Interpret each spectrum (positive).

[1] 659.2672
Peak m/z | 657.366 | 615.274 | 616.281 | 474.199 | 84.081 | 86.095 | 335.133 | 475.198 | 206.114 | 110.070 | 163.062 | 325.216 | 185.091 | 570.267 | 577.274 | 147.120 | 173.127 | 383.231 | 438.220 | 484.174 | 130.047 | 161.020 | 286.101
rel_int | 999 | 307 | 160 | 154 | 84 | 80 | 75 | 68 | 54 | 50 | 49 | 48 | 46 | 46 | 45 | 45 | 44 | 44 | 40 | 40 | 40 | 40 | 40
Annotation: Ion formula C33H40N4NaO9+; adduct and structure open. Another ion of the same compound would help confirm this. Some main peaks are unassigned, so the spectrum may be mixed. tR 3.5 min.

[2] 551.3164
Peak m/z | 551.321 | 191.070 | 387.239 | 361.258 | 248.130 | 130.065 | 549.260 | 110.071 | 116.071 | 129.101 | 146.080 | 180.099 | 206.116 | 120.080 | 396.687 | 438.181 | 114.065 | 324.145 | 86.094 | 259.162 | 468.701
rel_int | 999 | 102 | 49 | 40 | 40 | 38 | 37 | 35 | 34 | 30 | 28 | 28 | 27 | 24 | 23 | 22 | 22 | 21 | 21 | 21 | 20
annotation | C31H43N4O5+ precursor | C11H11O3+ | - | - | - | C9H8N+ | - | C5H8N3+ | C5H10NO2+ | C6H13N2O+ | C6H12NO3+ | - | C12H16NO2+ | C8H10N+ | - | - | C4H8N3O+ | - | - | C12H23N2O4+ | -
Annotation: Ion formula probably C31H43N4O5+. This scan alone may not settle the call. (p = 0.68). tR 3.5 min.
Possible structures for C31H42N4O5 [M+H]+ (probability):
  COc1ccc(C=CC(=O)N2CCCCN(C=O)CCCNC(c3ccccc3)CC(=O)NCCC2)cc1OC (in silico) (11%)
  something else (89%)

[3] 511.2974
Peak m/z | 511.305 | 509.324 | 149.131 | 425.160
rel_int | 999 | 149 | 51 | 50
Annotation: Ion formula probably C29H44NaO6+. This scan alone may not settle the call. tR 5.2 min.

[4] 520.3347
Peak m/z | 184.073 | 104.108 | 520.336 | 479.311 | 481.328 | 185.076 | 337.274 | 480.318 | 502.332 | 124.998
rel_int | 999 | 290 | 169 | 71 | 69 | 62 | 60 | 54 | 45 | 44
annotation | - | C5H14NO+ | C26H51NO7P+ precursor | C24H48O7P+ (C2H3N lost) | C24H50O7P+ (C2HN lost) | - | C21H37O3+ | - | C26H49NO6P+ (H2O lost) | C2H6O4P+
Annotation: C26H51NO7P+; most likely C26H50NO7P as [M+H]+. No structure assigned. Likely class: Glycerophospholipids. (p = 0.97). tR 6.3 min.

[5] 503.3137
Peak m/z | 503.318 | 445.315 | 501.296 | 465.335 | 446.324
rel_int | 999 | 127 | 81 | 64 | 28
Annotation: Ion formula probably C24H48NaO9+. This scan alone may not settle the call. (p = 0.54). tR 6.6 min.
Possible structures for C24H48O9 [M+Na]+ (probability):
  CCCCCCCCCCOCCOCCOCCOCCOCCOCCOCC(=O)O (21%)
  something else (79%)

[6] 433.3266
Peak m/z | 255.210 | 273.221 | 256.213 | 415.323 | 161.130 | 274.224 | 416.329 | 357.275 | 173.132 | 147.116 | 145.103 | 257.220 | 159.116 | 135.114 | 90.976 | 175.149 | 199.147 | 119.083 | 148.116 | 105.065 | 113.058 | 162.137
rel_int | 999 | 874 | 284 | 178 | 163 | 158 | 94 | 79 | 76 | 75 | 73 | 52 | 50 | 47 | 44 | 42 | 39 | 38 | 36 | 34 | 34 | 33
annotation | C19H27+ | C19H29O+ | - | C27H43O3+ (H2O lost) | C12H17+ | - | - | C24H37O2+ (C3H8O2 lost) | C13H17+ | C11H15+ | - | - | C12H15+ | - | - | C13H19+ | - | - | - | - | - | -
Annotation: [M+H]+ of C27H44O4; a weak lead is Barbourgenin, CC1C2C(CC3C4CCC5CC(O)CCC5(C)C4CCC32C)OC12CCC(CO)CO2 or something close to it. (p = 0.50). tR 7.0 min.

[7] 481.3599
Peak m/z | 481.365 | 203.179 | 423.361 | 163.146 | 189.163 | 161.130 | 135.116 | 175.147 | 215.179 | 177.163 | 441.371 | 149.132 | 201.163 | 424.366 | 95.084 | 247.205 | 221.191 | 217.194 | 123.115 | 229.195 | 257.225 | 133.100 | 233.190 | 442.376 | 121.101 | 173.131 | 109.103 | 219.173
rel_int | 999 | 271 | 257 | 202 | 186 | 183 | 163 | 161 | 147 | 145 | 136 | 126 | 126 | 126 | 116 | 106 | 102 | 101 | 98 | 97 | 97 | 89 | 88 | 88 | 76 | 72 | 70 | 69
annotation | C30H50NaO3+ precursor | C15H23+ | - | - | - | - | C10H15+ | C13H19+ | C16H23+ | C13H21+ | - | C11H17+ | C15H21+ | - | - | C17H27O+ | C15H25O+ | - | - | C17H25+ | - | - | C16H25O+ | - | C9H13+ | - | C8H13+ | -
Annotation: C30H50NaO3+; most likely C30H50O3 as [M+Na]+. No structure assigned. (p = 0.86). tR 7.3 min.

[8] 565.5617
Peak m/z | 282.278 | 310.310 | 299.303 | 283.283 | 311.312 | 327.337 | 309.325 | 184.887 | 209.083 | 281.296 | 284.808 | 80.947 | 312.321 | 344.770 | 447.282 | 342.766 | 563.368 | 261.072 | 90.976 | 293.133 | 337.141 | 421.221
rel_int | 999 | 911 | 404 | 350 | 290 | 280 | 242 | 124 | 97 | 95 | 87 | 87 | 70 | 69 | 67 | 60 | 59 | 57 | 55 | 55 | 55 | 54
annotation | C18H36NO+ | C20H40NO+ | C18H39N2O+ | - | - | C20H43N2O+ | C20H41N2+ | - | - | C18H37N2+ | - | - | C20H42NO+ | - | - | - | - | - | - | - | - | -
Annotation: Likely N-[2-(hexadecanoylamino)ethyl]octadecanamide, CCCCCCCCCCCCCCCCCC(=O)NCCNC(=O)CCCCCCCCCCCCCCC or a close isomer (C36H72N2O2, [M+H]+). (p = 0.72). tR 9.7 min.
Possible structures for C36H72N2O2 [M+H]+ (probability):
  N-[2-(hexadecanoylamino)ethyl]octadecanamide, CCCCCCCCCCCCCCCCCC(=O)NCCNC(=O)CCCCCCCCCCCCCCC (72%)
  something else (28%)

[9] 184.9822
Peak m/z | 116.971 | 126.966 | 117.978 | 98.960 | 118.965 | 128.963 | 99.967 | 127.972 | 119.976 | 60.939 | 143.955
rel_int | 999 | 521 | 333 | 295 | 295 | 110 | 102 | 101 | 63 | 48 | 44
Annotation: Likely inorganic or metal-containing ion. (p = 0.80). tR 10.8 min.

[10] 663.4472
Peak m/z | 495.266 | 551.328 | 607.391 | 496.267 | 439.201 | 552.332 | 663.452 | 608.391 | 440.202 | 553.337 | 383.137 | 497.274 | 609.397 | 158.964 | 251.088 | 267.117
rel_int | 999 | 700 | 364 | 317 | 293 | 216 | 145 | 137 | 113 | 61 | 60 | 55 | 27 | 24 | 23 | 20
annotation | C30H40O4P+ | C34H48O4P+ | C38H56O4P+ (C4H8 lost) | - | C26H32O4P+ | - | C42H64O4P+ precursor | - | - | - | C22H24O4P+ | C30H42O4P+ | - | - | - | -
Annotation: Likely Tris(2,4-di-tert-butylphenyl)phosphate, CC(C)(C)c1ccc(OP(=O)(Oc2ccc(C(C)(C)C)cc2C(C)(C)C)Oc2ccc(C(C)(C)C)cc2C(C)(C)C)c(C(C)(C)C)c1 (C42H63O4P, [M+H]+). Likely class: Organic phosphoric acids and derivatives. (p = 0.84). tR 11.2 min.
Possible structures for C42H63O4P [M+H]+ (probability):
  Tris(2,4-di-tert-butylphenyl)phosphate, CC(C)(C)c1ccc(OP(=O)(Oc2ccc(C(C)(C)C)cc2C(C)(C)C)Oc2ccc(C(C)(C)C)cc2C(C)(C)C)c(C(C)(C)C)c1 (84%)
  something else (16%)

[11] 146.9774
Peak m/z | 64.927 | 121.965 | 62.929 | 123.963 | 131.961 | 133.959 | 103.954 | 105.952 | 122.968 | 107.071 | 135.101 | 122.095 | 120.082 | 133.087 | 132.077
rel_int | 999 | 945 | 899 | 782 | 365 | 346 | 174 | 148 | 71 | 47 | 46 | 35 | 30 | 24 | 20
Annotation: Likely inorganic or metal-containing ion. (p = 0.80). tR 12.1 min.

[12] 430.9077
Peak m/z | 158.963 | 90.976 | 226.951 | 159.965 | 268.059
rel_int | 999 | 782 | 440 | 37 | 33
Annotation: Likely inorganic or metal-containing ion. (p = 0.80). tR 12.1 min.

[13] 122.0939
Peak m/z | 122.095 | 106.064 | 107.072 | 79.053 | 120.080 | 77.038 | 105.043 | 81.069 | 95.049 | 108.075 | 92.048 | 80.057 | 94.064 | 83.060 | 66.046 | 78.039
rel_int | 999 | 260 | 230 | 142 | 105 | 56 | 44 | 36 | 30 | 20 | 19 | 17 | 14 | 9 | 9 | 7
annotation | C8H12N+ precursor | C7H8N+ (CH4 lost) | - | C6H7+ (C2H5N lost) | - | C6H5+ (C2H7N lost) | - | C6H9+ (C2H3N lost) | - | - | C6H6N+ (C2H6 lost) | - | C6H8N+ (C2H4 lost) | - | - | -
Annotation: C8H12N+; most likely C8H11N as [M+H]+. No structure assigned. (p = 0.89). tR 12.2 min.
Possible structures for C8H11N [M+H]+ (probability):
  2,4,6-Trimethylpyridine, Cc1cc(C)nc(C)c1 (21%)
  3,5-Xylidine, Cc1cc(C)cc(N)c1 (4%)
  2,3-Xylidine, Cc1cccc(N)c1C (3%)
  2,4-Dimethylaniline, Cc1ccc(N)c(C)c1 (3%)
  something else (69%)

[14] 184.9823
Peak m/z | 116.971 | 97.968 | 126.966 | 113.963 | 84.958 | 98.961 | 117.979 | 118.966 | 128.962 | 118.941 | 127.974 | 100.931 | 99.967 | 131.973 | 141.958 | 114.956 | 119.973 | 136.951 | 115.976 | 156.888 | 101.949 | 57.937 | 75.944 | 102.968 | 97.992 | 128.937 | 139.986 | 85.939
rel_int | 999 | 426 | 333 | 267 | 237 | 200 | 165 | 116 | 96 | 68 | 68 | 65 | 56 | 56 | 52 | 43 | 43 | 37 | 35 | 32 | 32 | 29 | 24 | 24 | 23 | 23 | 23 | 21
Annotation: Likely inorganic or metal-containing ion. (p = 0.80). tR 12.2 min.

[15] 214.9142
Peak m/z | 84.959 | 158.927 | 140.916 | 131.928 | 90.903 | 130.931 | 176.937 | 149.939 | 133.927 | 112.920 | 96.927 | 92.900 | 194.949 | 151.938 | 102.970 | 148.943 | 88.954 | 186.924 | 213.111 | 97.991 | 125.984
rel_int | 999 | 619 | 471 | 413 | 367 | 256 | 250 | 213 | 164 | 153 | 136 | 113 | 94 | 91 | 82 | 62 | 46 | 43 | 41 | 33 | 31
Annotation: Likely inorganic or metal-containing ion. (p = 0.80). tR 12.2 min.

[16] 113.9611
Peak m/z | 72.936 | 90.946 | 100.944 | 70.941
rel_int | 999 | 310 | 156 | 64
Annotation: Likely inorganic or metal-containing ion. (p = 0.80). tR 12.3 min.

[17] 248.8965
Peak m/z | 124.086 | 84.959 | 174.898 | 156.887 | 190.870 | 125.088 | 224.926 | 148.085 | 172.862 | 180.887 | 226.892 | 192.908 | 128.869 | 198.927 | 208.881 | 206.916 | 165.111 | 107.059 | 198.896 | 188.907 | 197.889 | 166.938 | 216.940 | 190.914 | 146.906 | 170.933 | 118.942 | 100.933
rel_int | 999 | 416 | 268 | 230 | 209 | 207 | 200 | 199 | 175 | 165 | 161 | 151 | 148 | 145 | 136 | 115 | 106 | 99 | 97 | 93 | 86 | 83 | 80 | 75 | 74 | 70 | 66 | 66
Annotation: Likely inorganic or metal-containing ion. (p = 0.80). tR 12.3 min.

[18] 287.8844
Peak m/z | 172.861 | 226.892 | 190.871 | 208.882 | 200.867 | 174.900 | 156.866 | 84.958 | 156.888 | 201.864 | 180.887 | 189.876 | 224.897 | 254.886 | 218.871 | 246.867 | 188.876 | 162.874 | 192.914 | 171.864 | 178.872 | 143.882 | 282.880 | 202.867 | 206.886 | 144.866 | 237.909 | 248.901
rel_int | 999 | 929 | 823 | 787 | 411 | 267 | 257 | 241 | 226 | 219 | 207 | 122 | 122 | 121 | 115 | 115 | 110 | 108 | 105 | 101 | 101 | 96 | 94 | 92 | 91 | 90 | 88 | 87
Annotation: Likely inorganic or metal-containing ion. (p = 0.80). tR 12.3 min.

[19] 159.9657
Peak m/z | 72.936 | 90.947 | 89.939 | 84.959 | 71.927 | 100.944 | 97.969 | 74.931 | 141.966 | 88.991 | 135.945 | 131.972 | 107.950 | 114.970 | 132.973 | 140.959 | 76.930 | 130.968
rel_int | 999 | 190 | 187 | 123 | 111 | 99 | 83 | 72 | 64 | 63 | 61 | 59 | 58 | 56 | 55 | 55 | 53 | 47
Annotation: Likely inorganic or metal-containing ion. (p = 0.80). tR 12.4 min.

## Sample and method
Species: Mus musculus
MS platform: maXis
Treatment: activating DREADD virus with C21
Genotype: TH-Cre
Time: day 1 of C21
Material: feces
Repository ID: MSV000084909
